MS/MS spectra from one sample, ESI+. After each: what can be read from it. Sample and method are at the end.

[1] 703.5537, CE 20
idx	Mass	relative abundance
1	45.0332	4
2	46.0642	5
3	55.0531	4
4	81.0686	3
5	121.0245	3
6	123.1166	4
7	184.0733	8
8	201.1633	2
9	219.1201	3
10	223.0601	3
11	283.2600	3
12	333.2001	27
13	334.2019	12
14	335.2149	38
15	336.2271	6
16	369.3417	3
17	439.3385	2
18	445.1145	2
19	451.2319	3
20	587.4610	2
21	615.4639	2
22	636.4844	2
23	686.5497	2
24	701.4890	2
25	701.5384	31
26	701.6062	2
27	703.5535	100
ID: Likely formula C45H76O4 ([M+Na]+, ion C45H76NaO4+). This scan alone may not settle the call. tR 18.7 min.
Assigned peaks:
- m/z 703.5535 C45H76NaO4+ precursor
- m/z 335.2149 C18H32NaO4+
- m/z 333.2001 C18H30NaO4+
- m/z 283.2600 C18H35O2+
- m/z 201.1633 C15H21+
- m/z 123.1166 C9H15+
- m/z 121.0245 C5H6NaO2+
- m/z 55.0531 C4H7+
- m/z 45.0332 C2H5O+

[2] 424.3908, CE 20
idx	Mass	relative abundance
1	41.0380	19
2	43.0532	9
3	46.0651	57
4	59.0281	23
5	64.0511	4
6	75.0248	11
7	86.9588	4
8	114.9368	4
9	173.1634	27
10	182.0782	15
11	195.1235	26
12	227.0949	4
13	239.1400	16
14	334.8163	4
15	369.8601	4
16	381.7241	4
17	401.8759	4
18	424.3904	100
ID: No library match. No formula scored well. Small ions: 46.0651 C2H8N+, 43.0532 C3H7+, 41.0380 C3H5+. tR 18.7 min.

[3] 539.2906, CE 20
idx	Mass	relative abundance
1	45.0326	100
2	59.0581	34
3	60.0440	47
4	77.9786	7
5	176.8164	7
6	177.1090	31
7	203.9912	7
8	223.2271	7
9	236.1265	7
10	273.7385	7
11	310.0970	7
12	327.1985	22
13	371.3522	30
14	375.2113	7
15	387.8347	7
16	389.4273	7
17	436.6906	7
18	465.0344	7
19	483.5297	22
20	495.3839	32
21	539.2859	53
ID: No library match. No formula scored well. Small ions: 60.0440 C2H6NO+, 45.0326 C2H5O+. tR 18.8 min.

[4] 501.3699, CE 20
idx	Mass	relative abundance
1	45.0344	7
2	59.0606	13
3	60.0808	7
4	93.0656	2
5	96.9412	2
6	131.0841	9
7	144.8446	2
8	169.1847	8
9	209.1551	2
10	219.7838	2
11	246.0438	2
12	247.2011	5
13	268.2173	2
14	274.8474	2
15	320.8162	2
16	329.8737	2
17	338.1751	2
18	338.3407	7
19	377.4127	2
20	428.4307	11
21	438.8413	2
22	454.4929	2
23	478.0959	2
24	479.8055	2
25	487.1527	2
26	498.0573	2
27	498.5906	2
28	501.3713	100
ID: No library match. No formula scored well. Small ions: 60.0808 C3H10N+, 59.0606 C2H7N2+, 45.0344 C2H5O+. tR 18.8 min.

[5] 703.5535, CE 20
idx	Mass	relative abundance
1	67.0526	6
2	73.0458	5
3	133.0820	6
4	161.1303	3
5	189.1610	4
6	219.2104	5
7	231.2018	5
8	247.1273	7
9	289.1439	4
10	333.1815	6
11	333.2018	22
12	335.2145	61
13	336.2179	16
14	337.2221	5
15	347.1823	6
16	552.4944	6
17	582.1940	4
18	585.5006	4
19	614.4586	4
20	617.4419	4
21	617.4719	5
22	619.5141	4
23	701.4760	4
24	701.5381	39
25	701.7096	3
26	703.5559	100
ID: Likely formula C45H76O4 ([M+Na]+, ion C45H76NaO4+). This scan alone may not settle the call. tR 18.8 min.
Assigned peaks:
- m/z 703.5559 C45H76NaO4+ precursor
- m/z 335.2145 C18H32NaO4+
- m/z 289.1439 C17H21O4+
- m/z 247.1273 C13H20NaO3+
- m/z 219.2104 C16H27+

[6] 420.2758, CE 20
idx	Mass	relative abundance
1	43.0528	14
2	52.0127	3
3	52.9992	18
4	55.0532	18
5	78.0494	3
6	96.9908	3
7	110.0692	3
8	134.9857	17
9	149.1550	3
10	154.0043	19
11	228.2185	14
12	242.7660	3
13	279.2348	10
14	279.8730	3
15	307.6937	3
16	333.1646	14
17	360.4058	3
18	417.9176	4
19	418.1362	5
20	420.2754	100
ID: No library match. No formula scored well. Small ions: 55.0532 C4H7+, 43.0528 C3H7+. tR 18.8 min.

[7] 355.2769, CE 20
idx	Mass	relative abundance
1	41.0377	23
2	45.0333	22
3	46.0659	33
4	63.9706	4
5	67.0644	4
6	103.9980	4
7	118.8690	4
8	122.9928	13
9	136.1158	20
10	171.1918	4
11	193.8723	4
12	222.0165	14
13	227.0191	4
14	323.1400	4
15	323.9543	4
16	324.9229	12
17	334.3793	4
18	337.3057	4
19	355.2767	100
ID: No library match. No formula scored well. Small ions: 46.0659 C2H8N+, 45.0333 C2H5O+, 41.0377 C3H5+. tR 18.8 min.

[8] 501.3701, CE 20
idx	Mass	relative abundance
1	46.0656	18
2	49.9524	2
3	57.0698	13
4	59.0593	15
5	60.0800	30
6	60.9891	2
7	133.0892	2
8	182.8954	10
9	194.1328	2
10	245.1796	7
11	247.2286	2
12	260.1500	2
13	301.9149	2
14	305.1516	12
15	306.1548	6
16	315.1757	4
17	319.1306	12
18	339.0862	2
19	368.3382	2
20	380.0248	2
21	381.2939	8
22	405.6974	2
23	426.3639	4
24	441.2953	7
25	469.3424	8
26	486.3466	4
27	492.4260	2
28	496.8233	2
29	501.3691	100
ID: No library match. No formula scored well. Mass differences fit CH4O to 469.3424. Small ions: 60.0800 C3H10N+, 59.0593 C2H7N2+, 57.0698 C4H9+, 46.0656 C2H8N+. tR 18.8 min.

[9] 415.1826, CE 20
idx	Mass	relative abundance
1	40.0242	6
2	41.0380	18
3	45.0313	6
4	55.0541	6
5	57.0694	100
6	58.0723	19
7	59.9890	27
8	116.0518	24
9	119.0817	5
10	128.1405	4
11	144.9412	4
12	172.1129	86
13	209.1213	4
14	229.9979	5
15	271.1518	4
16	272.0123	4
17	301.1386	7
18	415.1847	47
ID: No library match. No formula scored well. Small ions: 57.0694 C4H9+, 55.0541 C4H7+, 41.0380 C3H5+. tR 18.8 min.

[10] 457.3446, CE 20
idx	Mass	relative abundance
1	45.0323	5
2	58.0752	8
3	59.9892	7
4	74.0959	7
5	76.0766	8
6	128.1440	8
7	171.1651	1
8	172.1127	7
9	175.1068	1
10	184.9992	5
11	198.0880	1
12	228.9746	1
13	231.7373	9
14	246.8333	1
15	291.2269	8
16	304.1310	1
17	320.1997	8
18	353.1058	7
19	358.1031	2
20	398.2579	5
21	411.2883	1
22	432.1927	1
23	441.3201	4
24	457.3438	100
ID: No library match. No formula scored well. Small ions: 128.1440 C8H18N+, 76.0766 C3H10NO+, 74.0959 C4H12N+, 45.0323 C2H5O+. tR 18.8 min.

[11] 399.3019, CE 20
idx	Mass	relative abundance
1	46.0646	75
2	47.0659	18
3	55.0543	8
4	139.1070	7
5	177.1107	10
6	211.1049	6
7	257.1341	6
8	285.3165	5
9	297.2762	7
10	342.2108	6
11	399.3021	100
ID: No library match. No formula scored well. Small ions: 55.0543 C4H7+, 46.0646 C2H8N+. tR 18.8 min.

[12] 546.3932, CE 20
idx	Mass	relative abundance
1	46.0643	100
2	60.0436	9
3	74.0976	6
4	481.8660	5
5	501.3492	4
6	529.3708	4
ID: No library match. No formula scored well. Small ions: 74.0976 C4H12N+, 60.0436 C2H6NO+, 46.0643 C2H8N+. tR 18.8 min.

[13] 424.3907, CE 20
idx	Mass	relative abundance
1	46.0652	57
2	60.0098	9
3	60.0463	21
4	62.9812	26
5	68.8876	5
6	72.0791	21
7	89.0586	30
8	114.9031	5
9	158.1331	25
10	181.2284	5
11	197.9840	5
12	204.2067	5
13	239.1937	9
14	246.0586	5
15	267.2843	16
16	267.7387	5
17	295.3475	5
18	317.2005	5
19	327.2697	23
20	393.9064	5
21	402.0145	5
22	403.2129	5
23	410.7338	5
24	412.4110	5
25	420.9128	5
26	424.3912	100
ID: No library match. No formula scored well. Small ions: 89.0586 C4H9O2+, 72.0791 C4H10N+, 46.0652 C2H8N+. Often a marker: 89.0586 (polyethylene glycol unit); isomers are possible. tR 18.8 min.

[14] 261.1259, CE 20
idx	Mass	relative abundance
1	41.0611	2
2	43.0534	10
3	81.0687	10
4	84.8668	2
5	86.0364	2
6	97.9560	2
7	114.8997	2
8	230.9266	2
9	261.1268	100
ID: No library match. Ranked ion formulas (unconfirmed): C11H21N2O3S+, score 0.09. Small ions: 43.0534 C3H7+. tR 18.8 min.

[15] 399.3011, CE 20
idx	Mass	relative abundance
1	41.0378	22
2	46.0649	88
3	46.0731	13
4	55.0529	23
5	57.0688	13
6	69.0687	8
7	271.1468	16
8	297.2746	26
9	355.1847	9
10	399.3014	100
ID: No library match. Ranked ion formulas (unconfirmed): C22H43N2O2S+, score 0.11. Small ions: 69.0687 C5H9+, 57.0688 C4H9+, 55.0529 C4H7+, 46.0649 C2H8N+, 41.0378 C3H5+. tR 18.8 min.

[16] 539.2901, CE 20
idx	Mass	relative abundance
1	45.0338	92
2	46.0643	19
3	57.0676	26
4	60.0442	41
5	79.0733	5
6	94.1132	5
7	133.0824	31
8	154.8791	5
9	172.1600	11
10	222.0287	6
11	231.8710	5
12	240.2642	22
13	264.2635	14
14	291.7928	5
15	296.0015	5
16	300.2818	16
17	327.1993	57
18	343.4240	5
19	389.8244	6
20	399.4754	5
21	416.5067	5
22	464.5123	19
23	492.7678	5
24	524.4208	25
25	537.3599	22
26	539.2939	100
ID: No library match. No formula scored well. Small ions: 60.0442 C2H6NO+, 46.0643 C2H8N+, 45.0338 C2H5O+. tR 18.8 min.

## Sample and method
Species: Homo sapiens
MS platform: Bruker TIMS tof MS
Material: urine
Extract: FASP filtrate
This injection: chromatography: Reversed phase; Bruker Intensity Solo 1.8 C18-2 (2.1 × 100 mm 1.8 μm 90 Å); factor: Metabolite peak Area
Project: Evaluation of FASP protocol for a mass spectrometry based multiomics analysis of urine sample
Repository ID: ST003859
